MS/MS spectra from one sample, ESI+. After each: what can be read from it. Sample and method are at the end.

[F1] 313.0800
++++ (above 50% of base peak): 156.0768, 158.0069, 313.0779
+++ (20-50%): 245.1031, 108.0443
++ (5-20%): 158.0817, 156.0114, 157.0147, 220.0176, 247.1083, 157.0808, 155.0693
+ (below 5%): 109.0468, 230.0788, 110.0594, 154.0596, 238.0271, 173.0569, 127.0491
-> Low-mass fragments fit 156.0768 C6H10N3O2+, 108.0443 C6H6NO+. No confident formula. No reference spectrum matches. Retention 9.0 min.

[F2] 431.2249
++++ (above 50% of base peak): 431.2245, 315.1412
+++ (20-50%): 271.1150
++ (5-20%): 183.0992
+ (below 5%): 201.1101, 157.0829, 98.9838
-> Likely formula C19H36O9 ([M+Na]+, ion C19H36NaO9+). Retention 12.0 min.
Annotated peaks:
183.0992 C8H16NaO3+
201.1101 C8H18NaO4+
271.1150 C11H20NaO6+ (loss of C8H16O3)
315.1412 C13H24NaO7+ (loss of C6H12O2)
431.2245 C19H36NaO9+ (precursor)

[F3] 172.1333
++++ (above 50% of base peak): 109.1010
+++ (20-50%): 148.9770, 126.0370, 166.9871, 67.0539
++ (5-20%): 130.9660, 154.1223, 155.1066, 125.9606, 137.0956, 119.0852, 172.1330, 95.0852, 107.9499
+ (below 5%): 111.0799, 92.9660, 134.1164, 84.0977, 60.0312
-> Likely formula C9H14O2 ([M+NH4]+, ion C9H18NO2+). This scan alone may not settle the call. Retention 8.6 min.
Annotated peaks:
67.0539 C5H7+ (loss of C4H11NO2)
95.0852 C7H11+ (loss of C2H7NO2)
109.1010 C8H13+ (loss of CH5NO2)
119.0852 C9H11+ (loss of 2 H2O + NH3)
137.0956 C9H13O+ (loss of H2O + NH3)
154.1223 C9H16NO+ (loss of H2O)
155.1066 C9H15O2+ (loss of NH3)
172.1330 C9H18NO2+ (precursor)

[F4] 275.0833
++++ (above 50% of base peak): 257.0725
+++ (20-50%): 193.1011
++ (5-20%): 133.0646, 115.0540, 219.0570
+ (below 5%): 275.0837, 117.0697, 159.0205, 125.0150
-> Mass differences fit H2O to 257.0725. Formula candidates: C16H16ClO2+ (score 0.86, explains 97%); C15H16O3P+ (score 0.12, explains 97%). If right, neutral C16H15ClO2, [M+H]+. Assuming C16H16ClO2+: fragment formulas: 257.0725 C16H14ClO+, 219.0570 C13H12ClO+, 193.1011 C15H13+, 133.0646 C9H9O+, 115.0540 C9H7+. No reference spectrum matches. Retention 8.7 min.

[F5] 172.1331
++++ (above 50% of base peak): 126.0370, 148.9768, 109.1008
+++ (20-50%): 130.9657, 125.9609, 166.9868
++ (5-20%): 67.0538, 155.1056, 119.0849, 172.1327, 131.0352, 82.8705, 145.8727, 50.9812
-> Likely formula C9H14O2 ([M+NH4]+, ion C9H18NO2+). Retention 5.7 min.

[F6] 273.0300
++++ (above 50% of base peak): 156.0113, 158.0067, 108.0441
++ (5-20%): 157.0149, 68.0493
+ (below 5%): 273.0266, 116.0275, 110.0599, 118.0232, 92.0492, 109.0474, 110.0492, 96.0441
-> Low-mass fragments fit 108.0441 C6H6NO+, 68.0493 C4H6N+. No confident formula. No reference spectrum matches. Retention 5.4 min.

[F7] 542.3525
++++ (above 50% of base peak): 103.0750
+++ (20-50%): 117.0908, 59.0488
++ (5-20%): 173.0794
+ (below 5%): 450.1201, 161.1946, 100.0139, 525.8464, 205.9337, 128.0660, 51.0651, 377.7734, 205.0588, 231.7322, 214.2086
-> Ion formula probably C25H52NO11+. Another ion of the same compound would help confirm this. Retention 14.9 min.
Annotated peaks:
59.0488 C3H7O+
103.0750 C5H11O2+
117.0908 C6H13O2+

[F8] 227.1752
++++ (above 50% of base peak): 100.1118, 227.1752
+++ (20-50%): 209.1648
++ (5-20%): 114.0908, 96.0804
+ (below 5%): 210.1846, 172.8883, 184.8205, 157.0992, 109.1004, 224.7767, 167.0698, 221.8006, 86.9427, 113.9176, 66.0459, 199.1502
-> Likely formula C12H22N2O2 ([M+H]+, ion C12H23N2O2+). Retention 12.8 min.
Possible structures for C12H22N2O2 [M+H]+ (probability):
1,8-diazacyclotetradecane-2,7-dione, O=C1CCCCC(=O)NCCCCCCN1 36%
other 64%
Annotated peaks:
96.0804 C6H10N+ (loss of C6H13NO2)
100.1118 C6H14N+ (loss of C6H9NO2)
114.0908 C6H12NO+ (loss of C6H11NO)
209.1648 C12H21N2O+ (loss of H2O)
227.1752 C12H23N2O2+ (precursor)

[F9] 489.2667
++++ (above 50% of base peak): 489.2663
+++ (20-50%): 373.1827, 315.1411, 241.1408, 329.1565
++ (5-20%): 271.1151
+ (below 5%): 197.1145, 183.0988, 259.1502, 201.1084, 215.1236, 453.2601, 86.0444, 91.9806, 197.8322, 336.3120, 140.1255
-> Likely formula C22H42O10 ([M+Na]+, ion C22H42NaO10+). Retention 13.5 min.
Annotated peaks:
183.0988 C8H16NaO3+
197.1145 C9H18NaO3+
201.1084 C8H18NaO4+
241.1408 C11H22NaO4+
259.1502 C11H24NaO5+
271.1151 C11H20NaO6+
315.1411 C13H24NaO7+ (loss of C9H18O3)
329.1565 C14H26NaO7+ (loss of C8H16O3)
373.1827 C16H30NaO8+ (loss of C6H12O2)
489.2663 C22H42NaO10+ (precursor)

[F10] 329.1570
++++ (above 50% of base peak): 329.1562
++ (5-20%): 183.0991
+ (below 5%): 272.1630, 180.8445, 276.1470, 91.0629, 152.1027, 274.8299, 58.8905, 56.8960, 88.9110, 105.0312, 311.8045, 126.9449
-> Ion formula probably C14H26NaO7+. This scan alone may not settle the call. Retention 10.1 min.
Annotated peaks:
105.0312 C5H6NaO+
183.0991 C8H16NaO3+ (loss of C6H10O4)
329.1562 C14H26NaO7+ (precursor)

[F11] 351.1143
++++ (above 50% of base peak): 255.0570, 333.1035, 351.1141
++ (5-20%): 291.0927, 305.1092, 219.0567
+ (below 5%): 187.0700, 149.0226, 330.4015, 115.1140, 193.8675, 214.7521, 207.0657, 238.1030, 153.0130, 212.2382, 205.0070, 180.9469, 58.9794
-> Mass differences fit H2O to 333.1035, C2H4O2 to 291.0927. Formula candidates: C21H20O3P+ (score 0.17, explains 59%). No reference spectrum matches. Retention 12.2 min.

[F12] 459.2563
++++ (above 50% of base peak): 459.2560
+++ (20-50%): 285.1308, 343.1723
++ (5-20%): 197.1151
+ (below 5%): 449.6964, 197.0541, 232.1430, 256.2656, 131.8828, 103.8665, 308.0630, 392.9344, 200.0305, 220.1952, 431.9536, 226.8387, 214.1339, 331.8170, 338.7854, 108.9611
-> No confident formula. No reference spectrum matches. Retention 14.5 min.

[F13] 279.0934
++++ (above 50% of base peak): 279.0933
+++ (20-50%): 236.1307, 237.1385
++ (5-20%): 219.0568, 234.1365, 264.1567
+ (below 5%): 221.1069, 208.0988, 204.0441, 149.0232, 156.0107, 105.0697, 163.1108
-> Ion formula probably C18H16OP+. Some main peaks are unassigned, so the spectrum may be mixed. Retention 11.2 min.

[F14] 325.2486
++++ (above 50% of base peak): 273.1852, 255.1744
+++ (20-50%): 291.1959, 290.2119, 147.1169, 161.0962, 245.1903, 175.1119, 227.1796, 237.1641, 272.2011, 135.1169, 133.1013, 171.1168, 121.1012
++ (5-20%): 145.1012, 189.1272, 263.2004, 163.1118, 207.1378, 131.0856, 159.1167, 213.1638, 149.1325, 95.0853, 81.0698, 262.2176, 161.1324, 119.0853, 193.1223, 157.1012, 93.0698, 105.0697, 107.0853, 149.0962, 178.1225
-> Ion formula probably C18H33N2O3+. The call may need more than this one scan. Retention 11.2 min.
Annotated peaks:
81.0698 C6H9+
93.0698 C7H9+
95.0853 C7H11+
105.0697 C8H9+
107.0853 C8H11+
119.0853 C9H11+
121.1012 C9H13+
131.0856 C10H11+ (loss of C8H22N2O3)
133.1013 C10H13+ (loss of C8H20N2O3)
135.1169 C10H15+ (loss of C8H18N2O3)
145.1012 C11H13+ (loss of C7H20N2O3)
147.1169 C11H15+ (loss of C7H18N2O3)
149.0962 C10H13O+ (loss of C8H20N2O2)
149.1325 C11H17+ (loss of C7H16N2O3)
157.1012 C12H13+ (loss of C6H20N2O3)
159.1167 C12H15+ (loss of C6H18N2O3)
161.0962 C11H13O+ (loss of C7H20N2O2)
161.1324 C12H17+ (loss of C6H16N2O3)
163.1118 C11H15O+ (loss of C7H18N2O2)
171.1168 C13H15+ (loss of C5H18N2O3)
175.1119 C12H15O+ (loss of C6H18N2O2)
178.1225 C11H16NO+ (loss of C7H17NO2)
193.1223 C12H17O2+ (loss of C6H16N2O)
207.1378 C13H19O2+ (loss of C5H14N2O)
213.1638 C16H21+ (loss of C2H12N2O3)
227.1796 C17H23+ (loss of CH10N2O3)
245.1903 C17H25O+ (loss of CH8N2O2)
263.2004 C17H27O2+ (loss of CH6N2O)
272.2011 C18H26NO+ (loss of 2 H2O + NH3)
290.2119 C18H28NO2+ (loss of H2O + NH3)

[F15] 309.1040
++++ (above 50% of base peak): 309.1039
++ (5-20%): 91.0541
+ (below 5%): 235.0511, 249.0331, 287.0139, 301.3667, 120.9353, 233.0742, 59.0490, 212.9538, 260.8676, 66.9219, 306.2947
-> Low-mass fragments fit 91.0541 C7H7+, 59.0490 C3H7O+. Often a marker: 91.0541 (benzyl or tropylium); isomers are possible. No confident formula. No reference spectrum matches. Retention 12.2 min.

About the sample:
Source given for the study: environmental samples
Instrument: Q Exactive
Preparation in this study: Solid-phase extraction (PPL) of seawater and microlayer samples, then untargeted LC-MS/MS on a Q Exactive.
Setting: seaspray mesocosm
Extract: solid-phase extraction (PPL)
Material: filter
Project: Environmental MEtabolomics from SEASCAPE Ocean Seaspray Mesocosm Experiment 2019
